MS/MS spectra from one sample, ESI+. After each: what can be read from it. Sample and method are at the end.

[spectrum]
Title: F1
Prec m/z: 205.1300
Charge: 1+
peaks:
56.9652 = 12
69.0338 = 11 <C4H5O+>
81.0700 = 13 <C6H9+>
95.0856 = 9 <C7H11+>
109.0650 = 10 <C7H9O+ (loss of C3H9N2Na)>
119.0855 = 12 <C9H11+ (loss of CH7N2NaO)>
141.0552 = 14
145.1011 = 20
147.1171 = 9
152.0595 = 11
159.1172 = 10
163.1117 = 11
166.0826 = 11
175.0879 = 37
176.0960 = 10
178.1201 = 81 <C9H17NNaO+ (loss of HCN)>
184.0929 = 34
205.1322 = 100 <precursor>
ID: Likely formula C10H18N2O ([M+Na]+, ion C10H18N2NaO+). This ion alone may not settle the call. (p = 0.84). RT = 2.9 min

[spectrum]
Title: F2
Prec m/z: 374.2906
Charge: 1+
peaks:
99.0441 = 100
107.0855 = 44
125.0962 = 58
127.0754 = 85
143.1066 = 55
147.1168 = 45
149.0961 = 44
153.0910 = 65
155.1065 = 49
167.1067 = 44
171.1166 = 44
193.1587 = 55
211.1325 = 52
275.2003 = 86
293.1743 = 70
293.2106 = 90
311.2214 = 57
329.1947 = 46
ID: Small ions: 171.1166 C13H15+, 147.1168 C11H15+, 107.0855 C8H11+. Formula candidates: C20H40NO5+ (85% of fragment height). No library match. RT = 2.9 min

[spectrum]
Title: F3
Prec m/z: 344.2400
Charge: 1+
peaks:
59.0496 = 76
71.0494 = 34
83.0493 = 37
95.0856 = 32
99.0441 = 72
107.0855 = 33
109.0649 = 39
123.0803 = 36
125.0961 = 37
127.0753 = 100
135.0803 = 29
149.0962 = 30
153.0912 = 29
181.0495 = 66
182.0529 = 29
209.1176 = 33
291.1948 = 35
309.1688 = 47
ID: Small ions: 109.0649 C7H9O+, 107.0855 C8H11+, 95.0856 C7H11+, 83.0493 C5H7O+, 71.0494 C4H7O+, 59.0496 C3H7O+. No formula scored well. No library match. RT = 3.1 min

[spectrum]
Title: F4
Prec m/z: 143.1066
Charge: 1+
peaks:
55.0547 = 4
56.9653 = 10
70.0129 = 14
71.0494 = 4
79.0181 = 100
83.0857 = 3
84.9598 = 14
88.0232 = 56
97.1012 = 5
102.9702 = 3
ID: Likely formula C8H14O2 ([M+H]+, ion C8H15O2+). Some main peaks are unassigned, so the spectrum may be mixed. RT = 3.0 min

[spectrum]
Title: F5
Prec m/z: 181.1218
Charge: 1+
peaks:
56.9653 = 67
57.0340 = 30 <C3H5O+>
81.0701 = 17 <C6H9+>
83.0493 = 26 <C5H7O+ (loss of C6H10O)>
93.0699 = 33 <C7H9+ (loss of C4H8O2)>
95.0491 = 48 <C6H7O+ (loss of C5H10O)>
97.9914 = 20
99.0440 = 44 <C5H7O2+ (loss of C6H10)>
107.0856 = 19 <C8H11+ (loss of C3H6O2)>
111.0804 = 32 <C7H11O+ (loss of C4H6O)>
116.0019 = 17
121.0649 = 22 <C8H9O+ (loss of C3H8O)>
121.1012 = 34
134.0964 = 100
135.1165 = 22 <C10H15+ (loss of CH2O2)>
162.0913 = 86
163.1118 = 21 <C11H15O+ (loss of H2O)>
181.1223 = 34 <precursor>
ID: Ion formula C11H17O2+; adduct and structure open. (p = 0.99). RT = 3.0 min

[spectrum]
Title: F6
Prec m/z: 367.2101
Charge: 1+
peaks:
99.0441 = 4 <C5H7O2+>
123.0416 = 3
167.0680 = 3 <C7H12NaO3+>
195.0995 = 3
207.0996 = 3
233.1149 = 3
251.1253 = 76 <C12H20NaO4+>
252.1286 = 4
265.1407 = 3
291.1564 = 5 <C15H24NaO4+ (loss of C3H8O2)>
293.1354 = 7 <C14H22NaO5+ (loss of C4H10O)>
309.1666 = 18 <C15H26NaO5+ (loss of C3H6O)>
349.1994 = 10 <C18H30NaO5+ (loss of H2O)>
367.2097 = 100 <precursor>
ID: Likely formula C18H32O6 ([M+Na]+, ion C18H32NaO6+). (p = 0.87). RT = 2.9 min

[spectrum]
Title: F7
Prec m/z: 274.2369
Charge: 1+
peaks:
81.0700 = 43 <C6H9+>
93.0700 = 55 <C7H9+>
95.0855 = 48 <C7H11+>
99.0442 = 83 <C5H7O2+>
107.0856 = 80 <C8H11+>
109.0649 = 44 <C7H9O+>
109.1013 = 52 <C8H13+>
119.0856 = 54 <C9H11+>
123.0804 = 77
125.0965 = 37
133.1012 = 77
135.0804 = 72 <C9H11O+>
135.1171 = 45 <C10H15+>
141.0910 = 45 <C8H13O2+>
145.1012 = 36 <C11H13+>
147.1169 = 67 <C11H15+>
149.0963 = 100 <C10H13O+>
232.9282 = 48
ID: Tentative composition C15H32NO3+. This ion alone may not settle the call. (p = 0.82). RT = 3.0 min

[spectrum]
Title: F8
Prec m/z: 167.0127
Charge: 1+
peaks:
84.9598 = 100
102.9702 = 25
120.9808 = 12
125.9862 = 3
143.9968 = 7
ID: Reads as inorganic or metal-containing ion. (p = 0.80). RT = 3.0 min

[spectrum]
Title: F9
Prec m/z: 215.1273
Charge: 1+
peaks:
67.0546 = 11 <C5H7+>
81.0700 = 12 <C6H9+>
85.0648 = 5 <C5H9O+>
91.0543 = 16 <C7H7+>
93.0698 = 7 <C7H9+>
95.0855 = 13 <C7H11+>
105.0699 = 9 <C8H9+>
107.0856 = 15 <C8H11+>
109.1012 = 23 <C8H13+>
119.0852 = 6 <C9H11+ (loss of C2H8O4)>
123.0808 = 6
123.1166 = 6 <C9H15+ (loss of C2H4O4)>
133.1012 = 100
151.1118 = 53 <C10H15O+ (loss of CH2O2 + H2O)>
161.0963 = 18 <C11H13O+ (loss of 3 H2O)>
179.1065 = 13 <C11H15O2+ (loss of 2 H2O)>
197.1168 = 9 <C11H17O3+ (loss of H2O)>
215.1274 = 79 <precursor>
ID: A weak lead: FA 11:2;O2, C11H18O4, [M+H]+. (p = 0.63). RT = 3.1 min

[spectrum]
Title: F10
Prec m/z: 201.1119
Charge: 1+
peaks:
57.0340 = 6 <C3H5O+>
81.0700 = 18 <C6H9+>
85.0285 = 7 <C4H5O2+>
95.0855 = 32 <C7H11+>
99.0440 = 7 <C5H7O2+>
99.0804 = 4 <C6H11O+>
105.0699 = 4
113.0960 = 100 <C7H13O+ (loss of C3H4O3)>
123.0804 = 20
131.9741 = 3
137.1324 = 5
141.0909 = 46 <C8H13O2+ (loss of C2H4O2)>
ID: Likely formula C10H16O4 ([M+H]+, ion C10H17O4+). (p = 0.87). RT = 3.0 min

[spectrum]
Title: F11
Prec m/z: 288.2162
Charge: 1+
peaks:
81.0700 = 99 <C6H9+>
95.0855 = 93 <C7H11+>
97.0646 = 74 <C6H9O+>
99.0441 = 81 <C5H7O2+>
107.0853 = 81 <C8H11+>
109.1011 = 75 <C8H13+>
111.0806 = 65 <C7H11O+>
119.0854 = 86 <C9H11+>
121.1013 = 65
123.0807 = 85
125.0959 = 72
135.0806 = 68 <C9H11O+>
143.1065 = 94 <C8H15O2+>
145.1012 = 81 <C11H13+>
149.0964 = 74 <C10H13O+>
165.0528 = 100
231.1003 = 87
270.2428 = 73
ID: Likely formula C15H26O4 ([M+NH4]+, ion C15H30NO4+). (p = 0.97). RT = 3.1 min

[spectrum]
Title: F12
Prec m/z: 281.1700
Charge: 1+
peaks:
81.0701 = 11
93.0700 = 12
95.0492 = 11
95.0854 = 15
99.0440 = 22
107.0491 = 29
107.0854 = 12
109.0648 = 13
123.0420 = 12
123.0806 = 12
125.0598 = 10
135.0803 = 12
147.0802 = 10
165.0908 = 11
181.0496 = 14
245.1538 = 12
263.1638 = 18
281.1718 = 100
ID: Small ions: 107.0854 C8H11+, 95.0854 C7H11+, 93.0700 C7H9+, 81.0701 C6H9+. No formula scored well. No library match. RT = 2.9 min

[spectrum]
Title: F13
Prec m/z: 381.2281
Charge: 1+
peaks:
95.0491 = 2 <C6H7O+>
95.0856 = 2 <C7H11+>
97.0649 = 1 <C6H9O+>
99.0442 = 3 <C5H7O2+>
107.0857 = 1 <C8H11+>
109.0647 = 2 <C7H9O+>
119.0858 = 1 <C9H11+>
121.1011 = 1
123.0419 = 2
123.0806 = 2
125.0598 = 1 <C7H9O2+>
125.0962 = 1
153.1274 = 1 <C10H17O+>
165.0914 = 1 <C10H13O2+>
307.1514 = 2
363.1794 = 2
363.2181 = 2 <C21H31O5+ (loss of H2O)>
381.2263 = 100 <precursor>
ID: Tentative composition C21H33O6+. (p = 0.57). RT = 2.9 min

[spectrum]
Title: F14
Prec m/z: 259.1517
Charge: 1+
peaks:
69.0703 = 38 <C5H9+>
79.0544 = 22 <C6H7+>
81.0700 = 43 <C6H9+>
93.0699 = 41 <C7H9+>
95.0855 = 32 <C7H11+>
97.0647 = 26 <C6H9O+>
97.1011 = 27 <C7H13+>
107.0855 = 22 <C8H11+>
121.1012 = 94
125.0961 = 22
139.1117 = 100 <C9H15O+>
143.1068 = 20 <C8H15O2+>
203.1276 = 91 <C10H19O4+ (loss of C3H4O)>
207.1367 = 17
223.1323 = 18 <C13H19O3+ (loss of 2 H2O)>
225.1490 = 33
241.1422 = 31 <C13H21O4+ (loss of H2O)>
259.1530 = 71 <precursor>
ID: Tentative composition C13H23O5+. (p = 0.71). RT = 3.0 min

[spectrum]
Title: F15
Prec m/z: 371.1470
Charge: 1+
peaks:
105.0700 = 4 <C8H9+>
107.0490 = 11 <C7H7O+>
129.0699 = 6 <C10H9+>
133.0646 = 5 <C9H9O+>
159.0805 = 7 <C11H11O+>
161.0597 = 13 <C10H9O2+>
167.0702 = 100 <C9H11O3+>
175.0752 = 22 <C11H11O2+>
187.0753 = 29 <C12H11O2+>
191.0697 = 9 <C11H11O3+>
199.0755 = 8 <C13H11O2+>
229.0747 = 10
247.0854 = 5
249.0904 = 6 <C17H13O2+>
281.1167 = 14 <C18H17O3+ (loss of C3H6O3)>
309.1111 = 12 <C19H17O4+ (loss of C2H6O2)>
321.1112 = 7 <C20H17O4+ (loss of CH6O2)>
341.1386 = 10 <C20H21O5+ (loss of CH2O)>
ID: Tentative composition C21H23O6+. (p = 0.88). RT = 3.0 min.
Chance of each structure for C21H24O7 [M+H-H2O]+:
Simulanol, COc1cc(C2Oc3c(OC)cc(C=CCO)cc3C2CO)cc(OC)c1O: 0.20
other: 0.80

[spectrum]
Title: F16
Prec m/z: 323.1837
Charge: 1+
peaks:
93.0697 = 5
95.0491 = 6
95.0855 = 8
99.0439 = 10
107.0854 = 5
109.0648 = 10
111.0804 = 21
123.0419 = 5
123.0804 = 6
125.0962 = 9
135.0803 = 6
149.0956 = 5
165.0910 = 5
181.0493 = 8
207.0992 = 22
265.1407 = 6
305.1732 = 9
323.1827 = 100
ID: Precursor loses H2O to 305.1732. Small ions: 107.0854 C8H11+, 95.0855 C7H11+, 93.0697 C7H9+. No formula scored well. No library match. RT = 2.9 min

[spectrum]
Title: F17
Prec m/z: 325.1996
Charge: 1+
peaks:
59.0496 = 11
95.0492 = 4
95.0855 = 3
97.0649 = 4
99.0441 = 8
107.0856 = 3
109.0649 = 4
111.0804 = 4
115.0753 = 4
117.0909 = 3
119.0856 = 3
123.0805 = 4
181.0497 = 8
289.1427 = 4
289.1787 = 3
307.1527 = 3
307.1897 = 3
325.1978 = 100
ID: Precursor loses H2O to 307.1897, 2 H2O to 289.1787. Formula candidates: C18H29O5+ (91% of fragment height). Under C18H29O5+: main product ions: 307.1897 C18H27O4+, 289.1787 C18H25O3+, 181.0497 C9H9O4+, 119.0856 C9H11+, 117.0909 C6H13O2+, 115.0753 C6H11O2+, 111.0804 C7H11O+, 109.0649 C7H9O+, 107.0856 C8H11+, 99.0441 C5H7O2+, 97.0649 C6H9O+, 95.0855 C7H11+, 95.0492 C6H7O+, 59.0496 C3H7O+. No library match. RT = 2.8 min

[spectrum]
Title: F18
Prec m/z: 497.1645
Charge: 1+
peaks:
81.0336 = 4 <C5H5O+>
125.0598 = 4 <C7H9O2+>
151.0391 = 100 <C8H7O3+>
152.0425 = 3
153.0547 = 6 <C8H9O3+>
169.0495 = 15 <C8H9O4+>
185.0809 = 16 <C9H13O4+>
295.0807 = 7 <C14H15O7+>
ID: Tentatively COc1cc(C(=O)OCC2OC(Oc3cc(OC)c(OC)c(OC)c3)C(O)C(O)C2O)ccc1O or a related isomer (C23H28O12, [M+H]+). Class: Tannins. (p = 0.53). RT = 2.9 min.
Chance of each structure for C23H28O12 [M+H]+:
COc1cc(C(=O)OCC2OC(Oc3cc(OC)c(OC)c(OC)c3)C(O)C(O)C2O)ccc1O: 0.53
other: 0.47

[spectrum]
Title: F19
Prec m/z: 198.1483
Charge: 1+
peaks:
84.0445 = 6 <C4H6NO+>
93.0700 = 4 <C7H9+>
95.0491 = 12 <C6H7O+>
95.0855 = 4 <C7H11+>
121.1010 = 4
123.0441 = 8
125.0026 = 4
138.0913 = 7 <C8H12NO+ (loss of C3H8O)>
140.0468 = 53
151.0392 = 4
152.1434 = 3 <C10H18N+ (loss of CH2O2)>
154.1225 = 13 <C9H16NO+ (loss of C2H4O)>
155.0703 = 12
177.0850 = 3
179.1065 = 4
180.1383 = 36 <C11H18NO+ (loss of H2O)>
181.0493 = 3
198.1487 = 100 <precursor>
ID: Ion formula C11H20NO2+; adduct and structure open. (p = 0.93). RT = 2.9 min

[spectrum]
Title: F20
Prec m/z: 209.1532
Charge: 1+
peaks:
55.0184 = 40 <C3H3O+>
81.0337 = 38 <C5H5O+>
81.0700 = 41 <C6H9+>
84.9598 = 100
93.0699 = 53 <C7H9+>
99.0441 = 53 <C5H7O2+>
107.0855 = 41 <C8H11+>
109.0648 = 67 <C7H9O+>
121.0648 = 59 <C8H9O+ (loss of C5H12O)>
121.1011 = 45
123.0804 = 40
145.1012 = 75 <C11H13+ (loss of C2H8O2)>
149.0598 = 81
149.0962 = 38 <C10H13O+ (loss of C3H8O)>
151.0754 = 53 <C9H11O2+ (loss of C4H10)>
163.1118 = 74 <C11H15O+ (loss of C2H6O)>
177.0546 = 49
191.1066 = 76
ID: Ion formula C13H21O2+; adduct and structure open. (p = 1.00). RT = 2.8 min

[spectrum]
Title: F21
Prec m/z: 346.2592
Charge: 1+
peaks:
99.0440 = 49 <C5H7O2+>
107.0855 = 25 <C8H11+>
125.0961 = 20
127.0753 = 43 <C7H11O2+>
137.0597 = 100 <C8H9O2+>
138.0631 = 19
143.1067 = 29 <C8H15O2+>
147.1168 = 20 <C11H15+>
153.0909 = 32 <C9H13O2+>
163.0754 = 37 <C10H11O2+>
171.1167 = 21 <C13H15+>
175.1481 = 24 <C13H19+>
193.1585 = 34
257.1901 = 23 <C18H25O+ (loss of H11NO4)>
275.2000 = 39 <C18H27O2+ (loss of H9NO3)>
293.1744 = 19
293.2106 = 34 <C18H29O3+ (loss of 2 H2O + NH3)>
311.2211 = 21 <C18H31O4+ (loss of H2O + NH3)>
ID: Likely formula C18H32O5 ([M+NH4]+, ion C18H36NO5+). (p = 0.88). RT = 2.9 min

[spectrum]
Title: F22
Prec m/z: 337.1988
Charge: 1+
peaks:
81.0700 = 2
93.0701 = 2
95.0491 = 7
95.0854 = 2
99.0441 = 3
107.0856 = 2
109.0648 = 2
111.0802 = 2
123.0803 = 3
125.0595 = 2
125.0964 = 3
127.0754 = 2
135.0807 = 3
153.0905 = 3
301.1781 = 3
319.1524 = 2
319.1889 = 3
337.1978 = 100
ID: Precursor loses H2O to 319.1889, 2 H2O to 301.1781. Small ions: 135.0807 C9H11O+, 107.0856 C8H11+, 95.0854 C7H11+, 93.0701 C7H9+, 81.0700 C6H9+. Formula candidates: C17H30NaO5+ (95% of fragment height). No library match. RT = 2.9 min

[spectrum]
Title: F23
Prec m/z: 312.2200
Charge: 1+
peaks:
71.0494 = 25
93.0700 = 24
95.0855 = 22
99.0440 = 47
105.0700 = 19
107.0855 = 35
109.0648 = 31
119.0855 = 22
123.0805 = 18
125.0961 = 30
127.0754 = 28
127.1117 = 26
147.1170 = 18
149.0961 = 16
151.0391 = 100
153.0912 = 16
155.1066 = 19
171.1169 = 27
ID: Small ions: 147.1170 C11H15+, 119.0855 C9H11+, 107.0855 C8H11+, 105.0700 C8H9+, 95.0855 C7H11+, 93.0700 C7H9+, 71.0494 C4H7O+. No formula scored well. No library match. RT = 2.9 min

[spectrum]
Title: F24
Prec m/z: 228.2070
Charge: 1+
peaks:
71.0494 = 28 <C4H7O+>
72.0810 = 100 <C4H10N+>
85.0650 = 17 <C5H9O+>
93.0699 = 18 <C7H9+>
95.0491 = 22 <C6H7O+>
95.0855 = 96 <C7H11+>
99.0440 = 83
107.0855 = 24 <C8H11+>
109.1012 = 39 <C8H13+>
121.1012 = 28
123.0804 = 31
125.0960 = 25
133.1012 = 20
151.1118 = 22
156.1384 = 52 <C9H18NO+ (loss of C3H8N2)>
183.1492 = 49 <C10H19N2O+ (loss of C2H7N)>
193.1224 = 21
209.1537 = 18
ID: Tentative composition C12H26N3O+. This scan alone may not settle the call. (p = 0.90). RT = 2.9 min

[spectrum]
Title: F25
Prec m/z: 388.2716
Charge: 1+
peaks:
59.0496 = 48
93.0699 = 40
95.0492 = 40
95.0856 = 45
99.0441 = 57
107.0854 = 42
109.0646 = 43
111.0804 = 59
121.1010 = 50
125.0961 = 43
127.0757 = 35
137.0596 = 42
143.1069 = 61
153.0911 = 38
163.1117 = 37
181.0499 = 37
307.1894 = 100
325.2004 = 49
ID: Small ions: 143.1069 C8H15O2+, 127.0757 C7H11O2+, 107.0854 C8H11+, 95.0856 C7H11+, 95.0492 C6H7O+, 93.0699 C7H9+, 59.0496 C3H7O+. No formula scored well. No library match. RT = 2.9 min

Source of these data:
Sample origin: Homo sapiens
Mass spectrometer: Q Exactive
Clinical group: healthy
Material: anal region
Method: C18 positive ESI, Q Exactive
Extract: ethanol-water (9:1)
Data set: Amerindians UrbanizationGradient
MassIVE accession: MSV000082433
